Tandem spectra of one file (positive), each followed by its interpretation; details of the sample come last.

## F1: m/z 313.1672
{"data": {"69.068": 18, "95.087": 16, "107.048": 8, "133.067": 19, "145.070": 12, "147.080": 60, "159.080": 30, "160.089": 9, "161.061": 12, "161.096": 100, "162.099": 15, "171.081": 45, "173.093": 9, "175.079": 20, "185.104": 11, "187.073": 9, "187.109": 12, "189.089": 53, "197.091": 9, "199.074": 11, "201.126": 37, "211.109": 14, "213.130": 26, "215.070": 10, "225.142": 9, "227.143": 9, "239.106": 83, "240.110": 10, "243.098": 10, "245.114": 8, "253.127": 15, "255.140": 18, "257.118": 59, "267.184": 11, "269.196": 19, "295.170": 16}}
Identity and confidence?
Probably not a sample metabolite as such: calcium adduct ion, CaC13H27N3O3+. (p = 0.57). Eluted at 10.7 min.

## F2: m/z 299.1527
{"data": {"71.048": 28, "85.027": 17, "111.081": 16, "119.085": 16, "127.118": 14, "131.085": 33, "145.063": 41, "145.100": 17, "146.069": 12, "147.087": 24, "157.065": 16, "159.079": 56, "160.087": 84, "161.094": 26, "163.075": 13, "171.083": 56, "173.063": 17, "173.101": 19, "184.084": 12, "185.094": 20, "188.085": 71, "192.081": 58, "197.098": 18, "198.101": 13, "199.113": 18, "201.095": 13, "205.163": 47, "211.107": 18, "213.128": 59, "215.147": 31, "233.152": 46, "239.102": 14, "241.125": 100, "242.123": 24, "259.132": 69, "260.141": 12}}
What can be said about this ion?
Probably not a sample metabolite as such: calcium adduct ion, CaC12H28O4Na+. (p = 0.58). Eluted at 12.2 min.

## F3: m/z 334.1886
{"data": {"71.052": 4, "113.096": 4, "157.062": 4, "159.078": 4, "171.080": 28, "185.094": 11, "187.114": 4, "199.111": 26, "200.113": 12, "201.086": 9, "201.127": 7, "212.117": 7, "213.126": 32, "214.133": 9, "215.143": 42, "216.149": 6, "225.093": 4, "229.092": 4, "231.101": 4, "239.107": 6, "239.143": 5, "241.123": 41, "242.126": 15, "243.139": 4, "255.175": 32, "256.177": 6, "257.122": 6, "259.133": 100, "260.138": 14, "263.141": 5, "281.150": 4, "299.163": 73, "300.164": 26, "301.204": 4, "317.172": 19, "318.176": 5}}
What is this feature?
Probably not a sample metabolite as such: calcium adduct ion, CaC15H31N2O2Na+. (p = 0.54). Eluted at 12.2 min.

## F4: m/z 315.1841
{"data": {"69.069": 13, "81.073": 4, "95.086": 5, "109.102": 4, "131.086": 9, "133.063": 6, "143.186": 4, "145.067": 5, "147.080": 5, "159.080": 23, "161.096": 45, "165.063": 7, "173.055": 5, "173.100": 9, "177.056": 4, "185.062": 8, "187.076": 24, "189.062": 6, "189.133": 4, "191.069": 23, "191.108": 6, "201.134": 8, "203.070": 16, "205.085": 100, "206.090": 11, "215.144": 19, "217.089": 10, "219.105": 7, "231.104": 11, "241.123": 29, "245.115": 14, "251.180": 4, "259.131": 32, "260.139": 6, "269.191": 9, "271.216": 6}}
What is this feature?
Probably not a sample metabolite as such: calcium adduct ion, CaC13H32O4Na+. (p = 0.65). Eluted at 15.3 min.

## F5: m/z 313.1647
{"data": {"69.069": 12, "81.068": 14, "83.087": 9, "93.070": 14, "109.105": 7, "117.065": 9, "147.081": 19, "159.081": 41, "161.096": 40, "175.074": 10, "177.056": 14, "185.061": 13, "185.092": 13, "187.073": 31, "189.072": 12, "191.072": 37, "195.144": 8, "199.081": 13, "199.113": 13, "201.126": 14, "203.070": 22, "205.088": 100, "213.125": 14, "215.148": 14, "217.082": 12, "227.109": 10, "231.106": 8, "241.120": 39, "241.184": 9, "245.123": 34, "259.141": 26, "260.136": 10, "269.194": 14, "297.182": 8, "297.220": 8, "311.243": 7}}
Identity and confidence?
Best ion formula, uncertain: C16H25O6+. Much of the strong signal is not assigned to this ion. Eluted at 15.3 min.

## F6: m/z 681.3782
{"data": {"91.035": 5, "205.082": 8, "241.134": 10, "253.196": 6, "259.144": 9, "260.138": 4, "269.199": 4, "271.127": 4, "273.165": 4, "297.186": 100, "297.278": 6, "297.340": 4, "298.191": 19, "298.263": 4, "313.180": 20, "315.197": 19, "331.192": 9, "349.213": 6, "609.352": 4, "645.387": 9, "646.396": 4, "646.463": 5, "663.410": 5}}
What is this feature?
Best ion formula, uncertain: C36H57O12+. This scan alone may not settle the call. (p = 0.67). Eluted at 16.3 min.
Fragment ions: 253.196: C19H25+ | 273.165: C21H21+ | 297.186: C20H25O2+ | 297.278: C19H37O2+ | 313.180: C20H25O3+ | 315.197: C20H27O3+ | 331.192: C20H27O4+ | 349.213: C24H29O2+

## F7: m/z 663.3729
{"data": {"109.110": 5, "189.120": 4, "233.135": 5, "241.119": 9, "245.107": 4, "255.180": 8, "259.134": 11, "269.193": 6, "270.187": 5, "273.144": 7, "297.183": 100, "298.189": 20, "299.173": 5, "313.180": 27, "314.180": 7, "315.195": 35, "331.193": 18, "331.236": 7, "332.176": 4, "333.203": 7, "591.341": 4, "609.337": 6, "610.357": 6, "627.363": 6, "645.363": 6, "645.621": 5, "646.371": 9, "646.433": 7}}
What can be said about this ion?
Best ion formula, uncertain: C36H55O11+. This ion alone may not settle the call. (p = 0.51). Eluted at 16.3 min.
Fragment ions: 233.135: C18H17+ | 241.119: C16H17O2+ | 259.134: C16H19O3+ | 297.183: C20H25O2+ | 313.180: C20H25O3+ | 315.195: C20H27O3+ | 331.193: C20H27O4+ | 333.203: C20H29O4+ | 609.337: C36H49O8+ | 645.363: C36H53O10+

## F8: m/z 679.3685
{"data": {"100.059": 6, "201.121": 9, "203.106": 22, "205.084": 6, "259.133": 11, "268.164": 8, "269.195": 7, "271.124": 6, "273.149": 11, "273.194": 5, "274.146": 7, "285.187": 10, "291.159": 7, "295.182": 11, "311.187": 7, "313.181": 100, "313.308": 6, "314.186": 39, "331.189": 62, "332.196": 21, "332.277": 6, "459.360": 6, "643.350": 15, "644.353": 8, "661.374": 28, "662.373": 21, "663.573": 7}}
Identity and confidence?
Best ion formula, uncertain: C36H55O12+. (p = 0.53). Eluted at 17.1 min.
Fragment ions: 203.106: C13H15O2+ | 205.084: C12H13O3+ | 259.133: C16H19O3+ | 273.149: C17H21O3+ | 285.187: C19H25O2+ | 291.159: C17H23O4+ | 311.187: C17H27O5+ | 313.181: C20H25O3+ | 313.308: C20H41O2+ | 331.189: C20H27O4+ | 459.360: C33H47O+ | 643.350: C36H51O10+

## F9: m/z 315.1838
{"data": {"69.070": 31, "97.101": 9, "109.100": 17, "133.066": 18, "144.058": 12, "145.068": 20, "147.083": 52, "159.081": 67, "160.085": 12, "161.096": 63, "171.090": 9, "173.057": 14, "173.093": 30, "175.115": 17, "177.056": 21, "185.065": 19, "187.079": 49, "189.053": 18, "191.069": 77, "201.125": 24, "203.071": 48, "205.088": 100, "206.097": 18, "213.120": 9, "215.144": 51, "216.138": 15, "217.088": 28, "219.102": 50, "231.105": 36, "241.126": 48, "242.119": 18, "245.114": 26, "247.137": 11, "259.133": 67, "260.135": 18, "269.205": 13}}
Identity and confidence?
Probably not a sample metabolite as such: calcium adduct ion, CaC15H31O4+. (p = 0.64). Eluted at 17.5 min.

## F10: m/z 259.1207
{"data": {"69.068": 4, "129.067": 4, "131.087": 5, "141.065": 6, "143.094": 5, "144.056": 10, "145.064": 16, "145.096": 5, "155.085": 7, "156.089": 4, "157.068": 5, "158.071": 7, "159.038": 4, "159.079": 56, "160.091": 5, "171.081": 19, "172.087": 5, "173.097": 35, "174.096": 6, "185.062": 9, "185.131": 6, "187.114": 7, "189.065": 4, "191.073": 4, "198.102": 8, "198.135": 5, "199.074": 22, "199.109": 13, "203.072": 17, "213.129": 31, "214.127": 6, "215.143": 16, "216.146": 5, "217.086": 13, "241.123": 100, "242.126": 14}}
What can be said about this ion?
Probably not a sample metabolite as such: calcium adduct ion, CaC12H22NONa+. (p = 0.67). Eluted at 18.2 min.

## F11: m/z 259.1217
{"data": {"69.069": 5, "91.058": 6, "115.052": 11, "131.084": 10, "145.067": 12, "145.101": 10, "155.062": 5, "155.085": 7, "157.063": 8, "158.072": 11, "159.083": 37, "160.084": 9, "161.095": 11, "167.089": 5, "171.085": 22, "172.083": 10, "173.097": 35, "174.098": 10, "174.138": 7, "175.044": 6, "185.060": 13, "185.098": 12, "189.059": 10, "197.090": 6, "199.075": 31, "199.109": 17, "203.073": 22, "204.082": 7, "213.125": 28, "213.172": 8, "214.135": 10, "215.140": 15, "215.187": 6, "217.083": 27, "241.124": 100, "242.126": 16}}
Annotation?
Probably not a sample metabolite as such: calcium adduct ion, CaC11H23O4+. (p = 0.65). Eluted at 18.8 min.

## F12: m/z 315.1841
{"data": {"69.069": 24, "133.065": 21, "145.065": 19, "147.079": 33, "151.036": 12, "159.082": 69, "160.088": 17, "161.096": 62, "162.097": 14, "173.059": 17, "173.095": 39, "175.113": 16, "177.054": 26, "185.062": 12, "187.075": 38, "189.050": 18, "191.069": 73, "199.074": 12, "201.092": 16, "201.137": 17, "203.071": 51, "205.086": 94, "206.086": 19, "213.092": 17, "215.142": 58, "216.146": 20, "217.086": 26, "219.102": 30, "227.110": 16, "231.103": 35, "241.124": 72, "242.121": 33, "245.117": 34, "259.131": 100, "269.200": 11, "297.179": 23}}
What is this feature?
Probably not a sample metabolite as such: calcium adduct ion, CaC15H31O4+. (p = 0.64). Eluted at 18.9 min.

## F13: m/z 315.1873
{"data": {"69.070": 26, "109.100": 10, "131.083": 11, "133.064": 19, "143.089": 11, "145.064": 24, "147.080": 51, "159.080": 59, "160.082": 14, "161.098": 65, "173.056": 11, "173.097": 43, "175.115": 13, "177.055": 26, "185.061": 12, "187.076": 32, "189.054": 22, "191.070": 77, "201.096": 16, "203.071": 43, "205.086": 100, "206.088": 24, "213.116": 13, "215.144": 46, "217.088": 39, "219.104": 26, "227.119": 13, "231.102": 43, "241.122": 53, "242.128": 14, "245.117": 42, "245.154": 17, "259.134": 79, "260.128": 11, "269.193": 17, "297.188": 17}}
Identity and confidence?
Probably not a sample metabolite as such: calcium adduct ion, CaC15H31O4+. (p = 0.64). Eluted at 18.9 min.

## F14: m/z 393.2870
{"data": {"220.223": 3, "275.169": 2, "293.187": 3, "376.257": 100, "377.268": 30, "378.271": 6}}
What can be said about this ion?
Tentatively CC(C)(C)C(=O)Nc1cc(NC(=O)C(C)(C)C)cc(NC(=O)C(C)(C)C)c1 (C21H33N3O3, [M+NH4]+). Likely class: Benzene and substituted derivatives. (p = 0.65). Eluted at 26.1 min.
Chance of each structure for C21H33N3O3 [M+NH4]+: CC(C)(C)C(=O)Nc1cc(NC(=O)C(C)(C)C)cc(NC(=O)C(C)(C)C)c1 0.65 | N-[3,5-bis(2-methylbutanoylamino)phenyl]-2-methylbutanamide, CCC(C)C(=O)Nc1cc(NC(=O)C(C)CC)cc(NC(=O)C(C)CC)c1 0.05 | none of these 0.30
Fragment ions: 376.257: C21H34N3O3+

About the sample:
Sample origin: Eremophila glabra
Instrument: micrOTOF-Q II
This injection: phylogenetic clade: h14; material: leaf extract; setting: southwestern temperate
Data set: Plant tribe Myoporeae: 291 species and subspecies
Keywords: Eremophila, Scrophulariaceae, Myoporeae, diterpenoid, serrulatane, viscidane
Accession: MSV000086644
